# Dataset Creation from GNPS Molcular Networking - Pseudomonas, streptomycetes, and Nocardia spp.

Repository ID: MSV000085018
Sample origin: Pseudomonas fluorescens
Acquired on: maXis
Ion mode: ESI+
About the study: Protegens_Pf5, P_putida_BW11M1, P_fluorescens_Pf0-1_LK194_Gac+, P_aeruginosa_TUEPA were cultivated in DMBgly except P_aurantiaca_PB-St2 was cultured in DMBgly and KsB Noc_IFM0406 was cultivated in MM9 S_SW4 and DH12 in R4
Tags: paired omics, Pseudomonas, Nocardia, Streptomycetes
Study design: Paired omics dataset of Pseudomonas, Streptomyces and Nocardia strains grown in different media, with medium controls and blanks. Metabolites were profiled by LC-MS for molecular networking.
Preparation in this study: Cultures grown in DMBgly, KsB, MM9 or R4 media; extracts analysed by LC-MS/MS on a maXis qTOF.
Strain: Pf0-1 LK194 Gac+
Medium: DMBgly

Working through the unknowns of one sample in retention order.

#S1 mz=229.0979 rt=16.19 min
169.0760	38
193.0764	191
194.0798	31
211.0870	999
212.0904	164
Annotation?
[M+H]+ of C13H12N2O2; a weak lead is 1-(9H-pyrido[3,4-b]indol-1-yl)ethane-1,2-diol, OCC(O)c1nccc2c1[nH]c1ccccc12 or something close to it. Class: Harmala alkaloids. (p = 0.52).
Annotated peaks: 193.0764 = C13H9N2+ loss of 2 H2O; 211.0870 = C13H11N2O+ loss of H2O
Ranked candidates for C13H12N2O2 [M+H]+: 1-(9H-pyrido[3,4-b]indol-1-yl)ethane-1,2-diol, OCC(O)c1nccc2c1[nH]c1ccccc12 38%; [1-(hydroxymethyl)-9H-pyrido[3,4-b]indol-3-yl]methanol, OCc1cc2c([nH]c3ccccc32)c(CO)n1 3%; none of these 59%

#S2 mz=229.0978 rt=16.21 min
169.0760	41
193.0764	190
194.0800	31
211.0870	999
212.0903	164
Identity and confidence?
[M+H]+ of C13H12N2O2; a weak lead is 1-(9H-pyrido[3,4-b]indol-1-yl)ethane-1,2-diol, OCC(O)c1nccc2c1[nH]c1ccccc12 or something close to it. (p = 0.52).
Annotated peaks: 169.0760 = C11H9N2+ loss of C2H4O2; 193.0764 = C13H9N2+ loss of 2 H2O; 211.0870 = C13H11N2O+ loss of H2O
Ranked candidates for C13H12N2O2 [M+H]+: 1-(9H-pyrido[3,4-b]indol-1-yl)ethane-1,2-diol, OCC(O)c1nccc2c1[nH]c1ccccc12 38%; [1-(hydroxymethyl)-9H-pyrido[3,4-b]indol-3-yl]methanol, OCc1cc2c([nH]c3ccccc32)c(CO)n1 3%; none of these 59%

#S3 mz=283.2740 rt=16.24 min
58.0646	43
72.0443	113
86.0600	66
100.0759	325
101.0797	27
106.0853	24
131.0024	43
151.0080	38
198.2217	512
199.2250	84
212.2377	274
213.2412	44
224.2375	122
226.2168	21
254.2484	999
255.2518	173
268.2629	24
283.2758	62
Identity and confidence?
Ion formula probably C17H35N2O+. (p = 0.89).
Annotated peaks: 58.0646 = C3H8N+; 72.0443 = C3H6NO+; 86.0600 = C4H8NO+; 100.0759 = C5H10NO+; 198.2217 = C13H28N+ loss of C4H7NO; 212.2377 = C14H30N+ loss of C3H5NO; 224.2375 = C15H30N+ loss of C2H5NO; 254.2484 = C16H32NO+ loss of CH3N; 283.2758 = C17H35N2O+ precursor
Ranked candidates for C17H34N2O [M+H]+: 1-dodecyl-1,4-diazepan-2-one, CCCCCCCCCCCCN1CCCNCC1=O 17%; none of these 83%

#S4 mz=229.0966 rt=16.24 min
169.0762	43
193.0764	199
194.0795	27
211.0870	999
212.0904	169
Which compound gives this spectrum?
[M+H]+ of C13H12N2O2; a weak lead is 1-(9H-pyrido[3,4-b]indol-1-yl)ethane-1,2-diol, OCC(O)c1nccc2c1[nH]c1ccccc12 or something close to it. Class: Harmala alkaloids. (p = 0.52).
Annotated peaks: 169.0762 = C11H9N2+ loss of C2H4O2; 193.0764 = C13H9N2+ loss of 2 H2O; 211.0870 = C13H11N2O+ loss of H2O
Ranked candidates for C13H12N2O2 [M+H]+: 1-(9H-pyrido[3,4-b]indol-1-yl)ethane-1,2-diol, OCC(O)c1nccc2c1[nH]c1ccccc12 38%; [1-(hydroxymethyl)-9H-pyrido[3,4-b]indol-3-yl]methanol, OCc1cc2c([nH]c3ccccc32)c(CO)n1 3%; none of these 59%

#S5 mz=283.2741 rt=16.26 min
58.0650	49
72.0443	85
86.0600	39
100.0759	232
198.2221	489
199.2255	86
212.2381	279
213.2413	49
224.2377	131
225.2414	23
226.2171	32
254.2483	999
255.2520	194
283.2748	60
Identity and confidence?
Ion formula probably C17H35N2O+. (p = 0.89).
Annotated peaks: 58.0650 = C3H8N+; 72.0443 = C3H6NO+; 100.0759 = C5H10NO+; 198.2221 = C13H28N+ loss of C4H7NO; 212.2381 = C14H30N+ loss of C3H5NO; 224.2377 = C15H30N+ loss of C2H5NO; 254.2483 = C16H32NO+ loss of CH3N; 283.2748 = C17H35N2O+ precursor
Ranked candidates for C17H34N2O [M+H]+: 1-dodecyl-1,4-diazepan-2-one, CCCCCCCCCCCCN1CCCNCC1=O 17%; none of these 83%

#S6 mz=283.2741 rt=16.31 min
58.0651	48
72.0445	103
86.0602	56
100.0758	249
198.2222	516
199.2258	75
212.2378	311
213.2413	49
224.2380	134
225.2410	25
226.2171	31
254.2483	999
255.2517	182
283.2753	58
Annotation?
Ion formula probably C17H35N2O+. (p = 0.89).
Annotated peaks: 58.0651 = C3H8N+; 72.0445 = C3H6NO+; 86.0602 = C4H8NO+; 100.0758 = C5H10NO+; 198.2222 = C13H28N+ loss of C4H7NO; 212.2378 = C14H30N+ loss of C3H5NO; 224.2380 = C15H30N+ loss of C2H5NO; 254.2483 = C16H32NO+ loss of CH3N; 283.2753 = C17H35N2O+ precursor
Ranked candidates for C17H34N2O [M+H]+: 1-dodecyl-1,4-diazepan-2-one, CCCCCCCCCCCCN1CCCNCC1=O 17%; none of these 83%

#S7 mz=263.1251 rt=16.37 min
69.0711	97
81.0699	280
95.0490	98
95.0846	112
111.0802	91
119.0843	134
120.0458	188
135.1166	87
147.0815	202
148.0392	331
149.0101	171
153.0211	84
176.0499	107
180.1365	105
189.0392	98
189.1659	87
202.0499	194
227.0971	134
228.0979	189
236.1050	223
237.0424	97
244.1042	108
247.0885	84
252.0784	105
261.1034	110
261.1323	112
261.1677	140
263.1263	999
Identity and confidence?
Ion formula probably C13H20NaO4+. This spectrum alone may not be enough to confirm it. Much of the strong signal is not assigned to this ion.

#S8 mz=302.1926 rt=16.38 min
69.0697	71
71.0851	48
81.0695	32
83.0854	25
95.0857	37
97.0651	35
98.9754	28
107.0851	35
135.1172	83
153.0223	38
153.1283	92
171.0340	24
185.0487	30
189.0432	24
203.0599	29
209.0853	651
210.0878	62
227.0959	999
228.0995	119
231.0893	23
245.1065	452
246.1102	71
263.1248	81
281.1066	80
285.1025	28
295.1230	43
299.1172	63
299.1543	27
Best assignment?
Low-mass fragments fit 135.1172 C10H15+, 69.0697 C5H9+. No formula scored well. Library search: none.

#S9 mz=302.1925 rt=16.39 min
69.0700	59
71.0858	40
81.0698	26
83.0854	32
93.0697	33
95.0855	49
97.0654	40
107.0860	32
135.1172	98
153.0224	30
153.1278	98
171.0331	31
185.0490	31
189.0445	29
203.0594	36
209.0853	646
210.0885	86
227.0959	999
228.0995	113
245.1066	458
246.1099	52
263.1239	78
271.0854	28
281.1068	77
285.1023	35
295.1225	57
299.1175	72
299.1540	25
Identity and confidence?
Low-mass fragments fit 135.1172 C10H15+, 69.0700 C5H9+. No formula scored well. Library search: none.

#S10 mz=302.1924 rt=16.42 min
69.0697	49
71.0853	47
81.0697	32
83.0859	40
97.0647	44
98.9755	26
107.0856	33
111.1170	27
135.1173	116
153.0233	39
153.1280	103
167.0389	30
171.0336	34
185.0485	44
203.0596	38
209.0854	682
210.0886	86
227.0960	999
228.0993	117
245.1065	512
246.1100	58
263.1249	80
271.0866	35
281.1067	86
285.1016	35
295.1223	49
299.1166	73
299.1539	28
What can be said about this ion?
Low-mass fragments fit 135.1173 C10H15+. No formula scored well. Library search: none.

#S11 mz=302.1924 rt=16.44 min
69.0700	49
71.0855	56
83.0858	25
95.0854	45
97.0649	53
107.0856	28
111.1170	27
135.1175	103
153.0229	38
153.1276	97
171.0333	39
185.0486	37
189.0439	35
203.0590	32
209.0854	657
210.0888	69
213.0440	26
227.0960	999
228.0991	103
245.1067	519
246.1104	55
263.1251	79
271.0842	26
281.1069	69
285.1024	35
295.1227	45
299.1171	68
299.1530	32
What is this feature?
Low-mass fragments fit 135.1175 C10H15+, 97.0649 C6H9O+, 71.0855 C5H11+. No formula scored well. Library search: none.

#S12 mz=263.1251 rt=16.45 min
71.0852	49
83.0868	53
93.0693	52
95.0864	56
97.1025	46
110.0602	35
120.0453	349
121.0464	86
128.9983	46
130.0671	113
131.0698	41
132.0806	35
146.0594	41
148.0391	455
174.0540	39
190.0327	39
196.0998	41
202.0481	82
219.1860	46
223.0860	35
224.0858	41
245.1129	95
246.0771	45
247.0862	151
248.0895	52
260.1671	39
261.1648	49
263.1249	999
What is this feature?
Low-mass fragments fit 132.0806 C9H10N+, 110.0602 C6H8NO+, 95.0864 C7H11+, 93.0693 C7H9+, 71.0852 C5H11+. No formula scored well. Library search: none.

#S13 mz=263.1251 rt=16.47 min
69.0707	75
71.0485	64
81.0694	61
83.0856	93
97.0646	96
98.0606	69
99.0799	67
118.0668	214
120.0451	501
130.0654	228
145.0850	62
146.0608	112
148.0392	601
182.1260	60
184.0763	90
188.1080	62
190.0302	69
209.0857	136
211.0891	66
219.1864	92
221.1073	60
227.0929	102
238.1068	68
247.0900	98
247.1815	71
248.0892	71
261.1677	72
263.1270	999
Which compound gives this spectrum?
Low-mass fragments fit 130.0654 C9H8N+, 98.0606 C5H8NO+, 83.0856 C6H11+, 81.0694 C6H9+, 69.0707 C5H9+. Possible markers: 130.0654 (indole methylene). No formula scored well. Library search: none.

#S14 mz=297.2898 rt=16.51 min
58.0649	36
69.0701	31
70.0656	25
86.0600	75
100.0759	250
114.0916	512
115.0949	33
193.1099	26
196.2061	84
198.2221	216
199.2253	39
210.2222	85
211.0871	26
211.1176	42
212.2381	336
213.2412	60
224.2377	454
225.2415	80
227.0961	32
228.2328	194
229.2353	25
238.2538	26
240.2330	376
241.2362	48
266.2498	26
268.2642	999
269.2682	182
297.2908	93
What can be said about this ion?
Ion C18H37N2O+, likely [M+H]+ of C18H36N2O; structure open. (p = 0.76).
Annotated peaks: 86.0600 = C4H8NO+; 100.0759 = C5H10NO+; 114.0916 = C6H12NO+; 196.2061 = C13H26N+; 198.2221 = C13H28N+ loss of C5H9NO; 210.2222 = C14H28N+ loss of C4H9NO; 212.2381 = C14H30N+ loss of C4H7NO; 224.2377 = C15H30N+ loss of C3H7NO; 228.2328 = C14H30NO+ loss of C4H7N; 240.2330 = C15H30NO+ loss of C3H7N; 268.2642 = C17H34NO+ loss of CH3N; 297.2908 = C18H37N2O+ precursor

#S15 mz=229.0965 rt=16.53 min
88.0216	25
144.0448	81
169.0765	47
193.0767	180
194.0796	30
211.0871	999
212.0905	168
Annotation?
[M+H]+ of C13H12N2O2; a weak lead is 1-(9H-pyrido[3,4-b]indol-1-yl)ethane-1,2-diol, OCC(O)c1nccc2c1[nH]c1ccccc12 or something close to it. (p = 0.52).
Annotated peaks: 144.0448 = C9H6NO+ loss of C4H7NO; 169.0765 = C11H9N2+ loss of C2H4O2; 193.0767 = C13H9N2+ loss of 2 H2O; 211.0871 = C13H11N2O+ loss of H2O
Ranked candidates for C13H12N2O2 [M+H]+: 1-(9H-pyrido[3,4-b]indol-1-yl)ethane-1,2-diol, OCC(O)c1nccc2c1[nH]c1ccccc12 38%; [1-(hydroxymethyl)-9H-pyrido[3,4-b]indol-3-yl]methanol, OCc1cc2c([nH]c3ccccc32)c(CO)n1 3%; none of these 59%

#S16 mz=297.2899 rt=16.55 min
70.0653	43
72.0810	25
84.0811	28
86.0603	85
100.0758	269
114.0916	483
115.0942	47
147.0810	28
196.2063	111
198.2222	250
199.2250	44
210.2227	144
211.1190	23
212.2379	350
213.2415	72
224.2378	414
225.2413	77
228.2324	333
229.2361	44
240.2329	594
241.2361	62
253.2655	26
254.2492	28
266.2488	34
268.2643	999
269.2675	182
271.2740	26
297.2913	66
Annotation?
Ion C18H37N2O+, likely [M+H]+ of C18H36N2O; structure open. (p = 0.76).
Annotated peaks: 70.0653 = C4H8N+; 86.0603 = C4H8NO+; 100.0758 = C5H10NO+; 114.0916 = C6H12NO+; 196.2063 = C13H26N+; 198.2222 = C13H28N+ loss of C5H9NO; 210.2227 = C14H28N+ loss of C4H9NO; 212.2379 = C14H30N+ loss of C4H7NO; 224.2378 = C15H30N+ loss of C3H7NO; 228.2324 = C14H30NO+ loss of C4H7N; 240.2329 = C15H30NO+ loss of C3H7N; 268.2643 = C17H34NO+ loss of CH3N; 297.2913 = C18H37N2O+ precursor

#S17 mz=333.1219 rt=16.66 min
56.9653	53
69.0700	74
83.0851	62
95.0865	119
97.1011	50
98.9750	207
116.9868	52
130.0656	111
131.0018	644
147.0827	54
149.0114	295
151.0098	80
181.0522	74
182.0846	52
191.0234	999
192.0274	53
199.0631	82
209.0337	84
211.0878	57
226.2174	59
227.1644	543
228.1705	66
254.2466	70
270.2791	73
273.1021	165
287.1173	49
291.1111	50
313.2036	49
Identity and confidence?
Mass differences fit C2H4O2 to 273.1021. Low-mass fragments fit 130.0656 C9H8N+, 97.1011 C7H13+, 95.0865 C7H11+, 83.0851 C6H11+, 69.0700 C5H9+. No formula scored well. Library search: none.

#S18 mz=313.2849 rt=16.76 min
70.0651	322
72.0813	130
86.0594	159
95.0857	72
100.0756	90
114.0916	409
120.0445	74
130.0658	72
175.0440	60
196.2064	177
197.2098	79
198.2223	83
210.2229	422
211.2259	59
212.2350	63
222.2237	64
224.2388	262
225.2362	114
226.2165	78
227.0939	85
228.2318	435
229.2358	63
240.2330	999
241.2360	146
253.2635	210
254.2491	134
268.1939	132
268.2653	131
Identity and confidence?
Mass differences fit CH3NO to 268.2653, C2H4O2 to 253.2635. Low-mass fragments fit 114.0916 C6H12NO+, 95.0857 C7H11+, 86.0594 C4H8NO+, 72.0813 C4H10N+, 70.0651 C4H8N+. Possible markers: 70.0651 (proline immonium). Ranked ion formulas (unconfirmed): C18H37N2O2+ 0.33. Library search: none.

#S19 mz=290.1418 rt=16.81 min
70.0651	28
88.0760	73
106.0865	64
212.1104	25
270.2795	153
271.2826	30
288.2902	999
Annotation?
Low-mass fragments fit 106.0865 C4H12NO2+, 88.0760 C4H10NO+. No formula scored well. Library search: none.
